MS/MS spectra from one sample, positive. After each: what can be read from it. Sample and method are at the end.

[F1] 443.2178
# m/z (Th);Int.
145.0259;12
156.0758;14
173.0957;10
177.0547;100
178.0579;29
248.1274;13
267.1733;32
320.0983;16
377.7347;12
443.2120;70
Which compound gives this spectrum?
Not annotated. tR 219 s.

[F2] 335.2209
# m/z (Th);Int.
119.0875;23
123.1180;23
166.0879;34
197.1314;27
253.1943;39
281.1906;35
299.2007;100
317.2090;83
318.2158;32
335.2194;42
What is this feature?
Composition C20H31O4+; not identified further. tR 224 s.

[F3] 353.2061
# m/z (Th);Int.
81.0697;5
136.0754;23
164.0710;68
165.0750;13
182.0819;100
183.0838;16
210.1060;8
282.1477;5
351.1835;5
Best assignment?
Best ion formula, uncertain: C18H29N2O5+. tR 229 s.
Peak assignments: 81.0697: C6H9+; 136.0754: C8H10NO+; 164.0710: C9H10NO2+; 182.0819: C9H12NO3+; 282.1477: C18H20NO2+

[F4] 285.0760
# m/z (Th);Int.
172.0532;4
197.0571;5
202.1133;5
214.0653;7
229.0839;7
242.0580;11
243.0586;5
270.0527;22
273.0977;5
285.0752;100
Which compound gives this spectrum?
Composition C16H13O5+; not identified further. tR 229 s.

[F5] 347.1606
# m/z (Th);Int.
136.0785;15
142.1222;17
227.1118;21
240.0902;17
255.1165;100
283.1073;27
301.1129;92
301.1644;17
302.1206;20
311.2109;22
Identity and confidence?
By mass alone: 142.1222 C8H16NO+. tR 232 s.

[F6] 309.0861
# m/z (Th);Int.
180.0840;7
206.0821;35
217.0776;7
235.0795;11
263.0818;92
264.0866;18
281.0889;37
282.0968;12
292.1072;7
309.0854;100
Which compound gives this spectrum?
Composition C17H13N2O4+; not identified further. A better scan would help confirm this. tR 233 s.

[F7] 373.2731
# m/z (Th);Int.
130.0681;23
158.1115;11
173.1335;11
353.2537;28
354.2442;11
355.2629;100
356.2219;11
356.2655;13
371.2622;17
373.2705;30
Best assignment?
Composition C24H37O3+; not identified further. tR 236 s.

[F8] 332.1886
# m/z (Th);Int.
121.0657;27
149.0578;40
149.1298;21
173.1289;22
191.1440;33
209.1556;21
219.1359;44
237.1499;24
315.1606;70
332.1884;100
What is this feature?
Unknown. tR 236 s.

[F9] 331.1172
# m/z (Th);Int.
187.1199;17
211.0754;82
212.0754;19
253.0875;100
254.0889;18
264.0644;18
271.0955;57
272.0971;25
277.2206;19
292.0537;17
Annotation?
Best ion formula, uncertain: C18H19O6+. Much of the strong signal is not assigned to this ion. tR 241 s.

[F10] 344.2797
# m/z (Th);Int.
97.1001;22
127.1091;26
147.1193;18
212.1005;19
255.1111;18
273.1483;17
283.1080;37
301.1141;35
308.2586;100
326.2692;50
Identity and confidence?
Composition C19H38NO4+; not identified further. Much of the strong signal is not assigned to this ion. tR 243 s.

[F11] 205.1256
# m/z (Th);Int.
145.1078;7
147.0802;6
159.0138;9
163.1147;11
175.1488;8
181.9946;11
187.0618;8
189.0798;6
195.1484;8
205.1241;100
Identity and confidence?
Ion C10H21O2S+, likely [M+H]+ of C10H20O2S; structure open. tR 249 s.

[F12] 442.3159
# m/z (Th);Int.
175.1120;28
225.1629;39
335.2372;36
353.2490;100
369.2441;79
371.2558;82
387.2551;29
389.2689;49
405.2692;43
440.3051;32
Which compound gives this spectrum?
Best ion formula, uncertain: C24H44NO6+. tR 250 s.

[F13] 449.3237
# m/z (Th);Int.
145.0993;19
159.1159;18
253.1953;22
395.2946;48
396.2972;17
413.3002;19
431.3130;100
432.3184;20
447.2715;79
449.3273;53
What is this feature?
Best ion formula, uncertain: C27H45O5+. A better scan would help confirm this. tR 254 s.

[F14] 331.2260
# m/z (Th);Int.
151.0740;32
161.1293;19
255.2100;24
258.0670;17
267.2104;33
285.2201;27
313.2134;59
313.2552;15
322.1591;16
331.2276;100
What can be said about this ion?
Best ion formula, uncertain: C21H31O3+. tR 265 s.

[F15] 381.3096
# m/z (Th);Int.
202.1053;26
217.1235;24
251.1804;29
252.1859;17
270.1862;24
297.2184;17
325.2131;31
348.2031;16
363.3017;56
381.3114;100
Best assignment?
Unassigned. tR 266 s.

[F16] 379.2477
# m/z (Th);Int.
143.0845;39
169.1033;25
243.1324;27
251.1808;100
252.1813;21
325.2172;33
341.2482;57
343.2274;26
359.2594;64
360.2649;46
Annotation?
Ion C22H35O5+, likely [M+H]+ of C22H34O5; structure open. Much of the strong signal is not assigned to this ion. tR 267 s.

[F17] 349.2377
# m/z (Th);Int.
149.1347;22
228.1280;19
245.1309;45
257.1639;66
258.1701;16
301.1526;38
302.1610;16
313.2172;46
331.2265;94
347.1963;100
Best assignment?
Best ion formula, uncertain: C21H33O4+. Much of the strong signal is not assigned to this ion. tR 269 s.

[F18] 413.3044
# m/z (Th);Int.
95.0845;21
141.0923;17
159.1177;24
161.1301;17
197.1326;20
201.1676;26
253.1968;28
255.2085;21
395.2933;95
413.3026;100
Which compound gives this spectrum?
Composition C27H41O3+; not identified further. tR 270 s.

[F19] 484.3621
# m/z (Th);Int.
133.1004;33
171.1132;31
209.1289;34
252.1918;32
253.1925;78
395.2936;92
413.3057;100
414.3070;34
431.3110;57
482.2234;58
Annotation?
Best ion formula, uncertain: C27H50NO6+. Much of the strong signal is not assigned to this ion. tR 271 s.

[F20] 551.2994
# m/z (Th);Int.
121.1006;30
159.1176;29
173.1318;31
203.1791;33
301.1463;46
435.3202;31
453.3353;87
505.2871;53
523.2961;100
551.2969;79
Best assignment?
By mass alone: 173.1318 C13H17+, 121.1006 C9H13+. tR 272 s.

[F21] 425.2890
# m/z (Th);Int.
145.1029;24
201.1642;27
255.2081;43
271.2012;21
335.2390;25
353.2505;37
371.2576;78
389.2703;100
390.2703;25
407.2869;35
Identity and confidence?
Ion C24H41O6+, likely [M+H]+ of C24H40O6; structure open. tR 273 s.

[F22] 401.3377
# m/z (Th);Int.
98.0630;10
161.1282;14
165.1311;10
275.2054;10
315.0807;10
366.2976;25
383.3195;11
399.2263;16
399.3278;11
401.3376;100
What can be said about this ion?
By mass alone: 161.1282 C7H17N2O2+. tR 275 s.

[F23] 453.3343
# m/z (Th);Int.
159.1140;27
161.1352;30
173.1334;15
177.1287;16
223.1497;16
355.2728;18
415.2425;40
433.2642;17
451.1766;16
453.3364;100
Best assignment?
Best ion formula, uncertain: C30H45O3+. A better scan would help confirm this. Much of the strong signal is not assigned to this ion. tR 275 s.

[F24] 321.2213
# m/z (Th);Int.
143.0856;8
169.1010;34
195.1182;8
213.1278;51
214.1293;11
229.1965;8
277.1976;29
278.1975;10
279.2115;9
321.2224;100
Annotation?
Mass differences fit C2H2O to 279.2115. By mass alone: 169.1010 C13H13+, 143.0856 C11H11+. tR 277 s.

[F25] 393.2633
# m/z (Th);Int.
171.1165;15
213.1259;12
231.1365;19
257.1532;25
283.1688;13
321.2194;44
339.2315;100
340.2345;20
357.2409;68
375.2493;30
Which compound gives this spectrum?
Composition C23H37O5+; not identified further. Another ion of the same compound would help confirm this. tR 278 s.

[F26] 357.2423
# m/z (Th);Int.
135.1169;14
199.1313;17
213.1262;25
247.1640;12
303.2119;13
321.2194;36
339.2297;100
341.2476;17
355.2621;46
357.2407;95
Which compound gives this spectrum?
Composition C23H33O3+; not identified further. tR 278 s.

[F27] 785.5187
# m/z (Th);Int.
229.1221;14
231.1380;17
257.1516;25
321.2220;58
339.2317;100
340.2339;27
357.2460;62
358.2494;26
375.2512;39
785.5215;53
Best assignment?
Best ion formula, uncertain: C46H73O10+. Likely class: Steroids and steroid derivatives. Another ion of the same compound would help confirm this. tR 278 s.
Peak assignments: 229.1221: C15H17O2+; 231.1380: C15H19O2+; 321.2220: C23H29O+; 339.2317: C23H31O2+; 785.5215: C46H73O10+ (precursor)

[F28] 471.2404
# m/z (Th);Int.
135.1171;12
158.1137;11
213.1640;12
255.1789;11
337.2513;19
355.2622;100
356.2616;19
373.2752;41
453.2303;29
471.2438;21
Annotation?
Best ion formula, uncertain: C24H39O7S+. tR 278 s.

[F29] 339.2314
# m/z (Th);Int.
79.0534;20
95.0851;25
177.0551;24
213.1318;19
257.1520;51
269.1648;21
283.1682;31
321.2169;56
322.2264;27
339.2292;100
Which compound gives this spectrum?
Mass differences fit C4H8 to 283.1682. By mass alone: 95.0851 C7H11+. tR 279 s.

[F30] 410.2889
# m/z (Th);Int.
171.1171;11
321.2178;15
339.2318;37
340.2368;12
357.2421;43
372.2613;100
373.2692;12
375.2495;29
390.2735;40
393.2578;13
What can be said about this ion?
Composition C23H40NO5+; not identified further. A better scan would help confirm this. Much of the strong signal is not assigned to this ion. tR 279 s.

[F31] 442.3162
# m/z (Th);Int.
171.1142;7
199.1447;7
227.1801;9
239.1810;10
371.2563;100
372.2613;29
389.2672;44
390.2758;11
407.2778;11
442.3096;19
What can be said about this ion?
Ion C24H44NO6+, likely [M+NH4]+ of C24H40O6; structure open. tR 280 s.
Structure candidates for C24H40O6 [M+NH4]+, most likely first: CC(CCC(=O)O)C1CCC2C3C(O)CC4CCC(O)C(O)C4(C)C3CC(O)C12C: 14%; CC(CC(O)C(=O)O)C1(O)CCC2C3C(O)CC4CC(O)CCC4(C)C3CCC21C: 11%; CC(CCC(=O)O)C1CCC2C3C(O)CC4CC(O)CCC4(CO)C3CC(O)C12C: 7%; CC(CCC(=O)OO)C1CCC2C3C(O)CC4CC(O)CCC4(C)C3CC(O)C12C: 6%; CC(CCC(=O)O)C1CCC2C3C(O)CC4(O)CC(O)CCC4(C)C3CC(O)C12C: 6%; none of these: 56%
Peak assignments: 227.1801: C17H23+; 371.2563: C24H35O3+; 389.2672: C24H37O4+; 390.2758: C24H38O4+•; 407.2778: C24H39O5+

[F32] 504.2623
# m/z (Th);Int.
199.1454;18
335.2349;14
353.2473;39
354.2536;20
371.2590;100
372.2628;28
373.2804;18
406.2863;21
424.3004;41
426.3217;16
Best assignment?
Best ion formula, uncertain: C24H42NO8S+. Another ion of the same compound would help confirm this. tR 280 s.

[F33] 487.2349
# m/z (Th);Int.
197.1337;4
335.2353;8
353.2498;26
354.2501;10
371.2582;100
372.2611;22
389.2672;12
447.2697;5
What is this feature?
Composition C24H39O8S+; not identified further. A better scan would help confirm this. tR 281 s.

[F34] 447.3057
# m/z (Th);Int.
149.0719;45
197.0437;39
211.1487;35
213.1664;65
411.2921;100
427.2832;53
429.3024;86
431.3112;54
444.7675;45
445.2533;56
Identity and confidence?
No confident match or formula. tR 285 s.

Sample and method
Species: Mus musculus
MS platform: Bruker impact HD (Q-TOF)
Preparation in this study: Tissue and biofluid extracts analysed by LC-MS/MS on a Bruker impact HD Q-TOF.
Time: embryonic day 17.5
Dataset: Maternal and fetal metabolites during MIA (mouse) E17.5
Keywords: Microbiome, pregnancy, fetomaternal
Repository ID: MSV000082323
